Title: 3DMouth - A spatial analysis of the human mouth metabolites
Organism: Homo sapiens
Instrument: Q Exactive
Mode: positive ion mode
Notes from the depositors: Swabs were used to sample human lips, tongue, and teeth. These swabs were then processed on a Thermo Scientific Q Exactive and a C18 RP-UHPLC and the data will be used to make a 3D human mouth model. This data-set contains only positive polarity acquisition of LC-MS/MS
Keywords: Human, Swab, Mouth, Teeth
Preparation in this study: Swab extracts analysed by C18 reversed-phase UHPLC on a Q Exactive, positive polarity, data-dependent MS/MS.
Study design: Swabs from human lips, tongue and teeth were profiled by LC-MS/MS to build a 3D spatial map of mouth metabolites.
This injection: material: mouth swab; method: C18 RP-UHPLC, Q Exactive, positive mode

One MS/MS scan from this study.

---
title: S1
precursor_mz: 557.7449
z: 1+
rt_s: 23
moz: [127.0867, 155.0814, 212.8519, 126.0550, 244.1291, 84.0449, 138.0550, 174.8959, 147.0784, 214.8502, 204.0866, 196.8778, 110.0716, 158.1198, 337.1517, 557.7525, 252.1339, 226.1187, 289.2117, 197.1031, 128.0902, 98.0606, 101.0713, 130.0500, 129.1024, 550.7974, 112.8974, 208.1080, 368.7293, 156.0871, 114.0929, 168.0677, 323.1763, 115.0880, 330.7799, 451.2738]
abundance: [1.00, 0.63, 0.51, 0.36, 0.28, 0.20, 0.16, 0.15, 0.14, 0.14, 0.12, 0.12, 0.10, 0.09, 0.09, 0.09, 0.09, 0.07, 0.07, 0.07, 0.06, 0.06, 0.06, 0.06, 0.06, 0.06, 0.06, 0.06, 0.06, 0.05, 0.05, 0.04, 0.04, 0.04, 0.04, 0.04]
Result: Small ions: 130.0500 C5H8NO3+, 101.0713 C4H9N2O+, 84.0449 C4H6NO+.
